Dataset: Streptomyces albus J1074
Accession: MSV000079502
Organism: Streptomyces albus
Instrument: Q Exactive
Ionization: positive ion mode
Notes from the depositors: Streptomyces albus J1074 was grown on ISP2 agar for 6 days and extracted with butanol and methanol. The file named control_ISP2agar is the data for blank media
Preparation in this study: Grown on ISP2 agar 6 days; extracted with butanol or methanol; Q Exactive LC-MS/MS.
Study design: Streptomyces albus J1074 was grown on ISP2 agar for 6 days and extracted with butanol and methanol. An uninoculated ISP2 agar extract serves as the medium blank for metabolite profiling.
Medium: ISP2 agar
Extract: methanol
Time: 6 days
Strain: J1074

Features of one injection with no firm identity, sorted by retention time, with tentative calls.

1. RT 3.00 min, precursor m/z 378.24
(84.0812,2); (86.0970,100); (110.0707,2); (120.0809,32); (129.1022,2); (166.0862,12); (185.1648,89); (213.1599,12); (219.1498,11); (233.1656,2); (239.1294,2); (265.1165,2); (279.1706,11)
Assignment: Fragments with one fitting formula: 120.0809 C8H10N+, 86.0970 C5H12N+. Possible markers: 120.0809 (phenylalanine immonium), 86.0970 (leucine or isoleucine immonium). Formula: undetermined. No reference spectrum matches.

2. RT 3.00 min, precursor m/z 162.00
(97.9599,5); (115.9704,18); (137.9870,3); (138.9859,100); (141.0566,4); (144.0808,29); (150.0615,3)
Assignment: Likely inorganic or metal-containing ion. (p = 0.80)

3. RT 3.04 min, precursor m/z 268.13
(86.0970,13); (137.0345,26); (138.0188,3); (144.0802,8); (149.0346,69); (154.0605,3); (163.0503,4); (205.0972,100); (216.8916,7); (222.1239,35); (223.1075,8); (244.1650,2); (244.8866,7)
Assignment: Fragments with one fitting formula: 144.0802 C10H10N+, 86.0970 C5H12N+. Formula: undetermined. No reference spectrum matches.

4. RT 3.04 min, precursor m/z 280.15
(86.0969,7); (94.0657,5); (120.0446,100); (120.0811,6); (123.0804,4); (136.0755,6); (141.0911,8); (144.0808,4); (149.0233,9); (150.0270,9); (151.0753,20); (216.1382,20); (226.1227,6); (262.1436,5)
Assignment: Fragments with one fitting formula: 120.0811 C8H10N+, 94.0657 C6H8N+, 86.0969 C5H12N+. Formula: undetermined. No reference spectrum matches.

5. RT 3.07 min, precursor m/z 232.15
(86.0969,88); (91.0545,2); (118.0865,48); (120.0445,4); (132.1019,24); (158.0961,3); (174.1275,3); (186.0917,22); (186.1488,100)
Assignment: Fragments with one fitting formula: 86.0969 C5H12N+. Possible markers: 86.0969 (leucine or isoleucine immonium). Formula: undetermined. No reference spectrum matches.

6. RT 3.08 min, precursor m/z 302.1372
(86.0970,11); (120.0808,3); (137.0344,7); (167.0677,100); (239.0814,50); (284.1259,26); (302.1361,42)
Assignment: Fragments with one fitting formula: 86.0970 C5H12N+. Formula: undetermined. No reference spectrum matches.

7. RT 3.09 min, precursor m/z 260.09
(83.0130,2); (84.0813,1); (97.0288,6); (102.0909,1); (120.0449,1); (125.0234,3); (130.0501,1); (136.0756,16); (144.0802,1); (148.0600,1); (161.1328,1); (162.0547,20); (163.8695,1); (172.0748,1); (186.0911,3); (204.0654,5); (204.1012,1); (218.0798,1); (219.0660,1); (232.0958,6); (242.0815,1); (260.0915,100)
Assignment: Fragments with one fitting formula: 144.0802 C10H10N+, 130.0501 C5H8NO3+, 97.0288 C5H5O2+, 84.0813 C5H10N+, 83.0130 C4H3O2+. Formula: undetermined. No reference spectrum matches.

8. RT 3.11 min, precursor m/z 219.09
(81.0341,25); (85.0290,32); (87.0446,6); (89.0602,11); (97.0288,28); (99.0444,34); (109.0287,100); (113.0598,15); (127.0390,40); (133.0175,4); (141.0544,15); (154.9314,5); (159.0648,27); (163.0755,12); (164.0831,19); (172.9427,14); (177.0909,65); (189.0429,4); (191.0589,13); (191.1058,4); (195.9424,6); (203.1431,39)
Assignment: Fragments with one fitting formula: 99.0444 C5H7O2+, 97.0288 C5H5O2+, 89.0602 C4H9O2+, 87.0446 C4H7O2+, 85.0290 C4H5O2+, 81.0341 C5H5O+. Formula: undetermined. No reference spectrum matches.

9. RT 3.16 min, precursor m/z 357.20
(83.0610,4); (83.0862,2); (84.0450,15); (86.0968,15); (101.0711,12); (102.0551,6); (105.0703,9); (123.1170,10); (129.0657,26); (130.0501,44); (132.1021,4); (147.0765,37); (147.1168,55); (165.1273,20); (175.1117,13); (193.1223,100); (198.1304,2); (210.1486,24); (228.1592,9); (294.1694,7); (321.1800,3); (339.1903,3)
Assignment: Fragments with one fitting formula: 147.1168 C11H15+, 147.0765 C5H11N2O3+, 130.0501 C5H8NO3+, 129.0657 C5H9N2O2+, 123.1170 C9H15+, 105.0703 C8H9+, 102.0551 C4H8NO2+, 101.0711 C4H9N2O+, 86.0968 C5H12N+, 84.0450 C4H6NO+. Possible markers: 86.0968 (leucine or isoleucine immonium). Formula: undetermined. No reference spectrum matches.

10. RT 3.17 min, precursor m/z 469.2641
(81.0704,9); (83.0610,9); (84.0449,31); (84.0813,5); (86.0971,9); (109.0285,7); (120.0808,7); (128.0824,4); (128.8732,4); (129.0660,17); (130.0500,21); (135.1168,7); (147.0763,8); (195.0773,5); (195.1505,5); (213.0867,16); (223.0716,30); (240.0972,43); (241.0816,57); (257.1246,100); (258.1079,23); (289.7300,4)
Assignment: Fragments with one fitting formula: 147.0763 C5H11N2O3+, 135.1168 C10H15+, 130.0500 C5H8NO3+, 129.0660 C5H9N2O2+, 120.0808 C8H10N+, 86.0971 C5H12N+, 84.0813 C5H10N+, 84.0449 C4H6NO+, 83.0610 C4H7N2+, 81.0704 C6H9+. Possible markers: 84.0449 (glutamate or glutamine fragment). Formula: undetermined. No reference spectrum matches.

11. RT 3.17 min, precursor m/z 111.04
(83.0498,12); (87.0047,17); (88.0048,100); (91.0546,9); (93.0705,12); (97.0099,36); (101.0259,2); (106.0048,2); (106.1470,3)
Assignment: Formula: undetermined. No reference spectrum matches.

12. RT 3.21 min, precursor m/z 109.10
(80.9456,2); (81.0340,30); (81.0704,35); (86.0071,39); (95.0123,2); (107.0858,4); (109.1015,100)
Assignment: Fragments with one fitting formula: 107.0858 C8H11+, 81.0704 C6H9+. Formula: undetermined. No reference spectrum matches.

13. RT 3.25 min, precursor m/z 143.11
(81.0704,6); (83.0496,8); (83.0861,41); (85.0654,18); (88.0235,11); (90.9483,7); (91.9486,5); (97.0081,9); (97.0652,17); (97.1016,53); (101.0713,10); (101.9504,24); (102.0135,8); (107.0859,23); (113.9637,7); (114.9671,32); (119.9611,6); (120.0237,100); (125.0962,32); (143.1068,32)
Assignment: Formula: undetermined. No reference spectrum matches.

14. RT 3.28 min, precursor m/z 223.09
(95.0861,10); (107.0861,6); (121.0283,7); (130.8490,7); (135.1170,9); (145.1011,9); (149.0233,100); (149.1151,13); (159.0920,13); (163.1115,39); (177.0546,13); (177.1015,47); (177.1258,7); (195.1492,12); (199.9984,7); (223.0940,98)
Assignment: Fragments with one fitting formula: 159.0920 C10H11N2+, 145.1011 C11H13+, 135.1170 C10H15+, 107.0861 C8H11+, 95.0861 C7H11+. Formula: undetermined. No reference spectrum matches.

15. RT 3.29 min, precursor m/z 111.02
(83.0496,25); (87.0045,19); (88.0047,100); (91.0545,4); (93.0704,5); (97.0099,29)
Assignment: Formula: undetermined. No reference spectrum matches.

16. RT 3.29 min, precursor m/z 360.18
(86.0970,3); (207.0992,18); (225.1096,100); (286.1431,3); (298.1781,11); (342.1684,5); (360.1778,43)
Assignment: Formula: undetermined. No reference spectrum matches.

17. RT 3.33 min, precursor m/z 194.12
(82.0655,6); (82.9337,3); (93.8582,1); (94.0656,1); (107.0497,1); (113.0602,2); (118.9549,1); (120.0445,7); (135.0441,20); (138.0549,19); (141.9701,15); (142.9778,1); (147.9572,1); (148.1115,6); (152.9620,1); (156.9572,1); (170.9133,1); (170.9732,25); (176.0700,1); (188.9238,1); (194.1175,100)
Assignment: Fragments with one fitting formula: 113.0602 C6H9O2+. Formula: undetermined. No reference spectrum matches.

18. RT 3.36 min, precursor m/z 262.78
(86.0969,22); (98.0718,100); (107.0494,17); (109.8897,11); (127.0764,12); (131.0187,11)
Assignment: Formula: undetermined. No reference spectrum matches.

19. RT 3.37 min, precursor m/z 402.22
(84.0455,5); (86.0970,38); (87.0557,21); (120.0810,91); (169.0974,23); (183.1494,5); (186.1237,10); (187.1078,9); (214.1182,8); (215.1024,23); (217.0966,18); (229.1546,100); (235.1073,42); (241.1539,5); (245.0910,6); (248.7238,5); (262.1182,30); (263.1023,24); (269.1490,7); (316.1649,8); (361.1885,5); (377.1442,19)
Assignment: Fragments with one fitting formula: 120.0810 C8H10N+, 87.0557 C3H7N2O+, 86.0970 C5H12N+. Possible markers: 120.0810 (phenylalanine immonium), 86.0970 (leucine or isoleucine immonium). Formula: undetermined. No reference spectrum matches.

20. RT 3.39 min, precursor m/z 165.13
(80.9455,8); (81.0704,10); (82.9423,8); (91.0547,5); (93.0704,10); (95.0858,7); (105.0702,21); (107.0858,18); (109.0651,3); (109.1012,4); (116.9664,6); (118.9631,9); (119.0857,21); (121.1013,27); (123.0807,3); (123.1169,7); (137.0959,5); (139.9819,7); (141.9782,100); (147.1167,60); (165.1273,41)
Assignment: Formula: undetermined. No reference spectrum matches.

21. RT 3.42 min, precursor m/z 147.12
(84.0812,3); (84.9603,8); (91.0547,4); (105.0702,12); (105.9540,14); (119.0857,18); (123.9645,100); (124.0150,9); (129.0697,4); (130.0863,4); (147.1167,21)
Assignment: Formula: undetermined. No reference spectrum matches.

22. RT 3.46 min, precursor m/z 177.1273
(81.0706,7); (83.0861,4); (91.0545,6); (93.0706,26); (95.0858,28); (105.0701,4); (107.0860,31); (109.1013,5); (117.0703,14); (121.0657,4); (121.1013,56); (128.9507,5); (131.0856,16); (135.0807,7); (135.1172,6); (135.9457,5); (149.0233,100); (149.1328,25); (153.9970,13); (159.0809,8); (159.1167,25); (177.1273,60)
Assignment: Fragments with one fitting formula: 159.1167 C12H15+, 149.1328 C11H17+, 135.1172 C10H15+, 131.0856 C10H11+, 121.1013 C9H13+, 117.0703 C9H9+, 109.1013 C8H13+, 107.0860 C8H11+, 95.0858 C7H11+, 93.0706 C7H9+, 91.0545 C7H7+, 81.0706 C6H9+. Formula: undetermined. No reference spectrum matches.
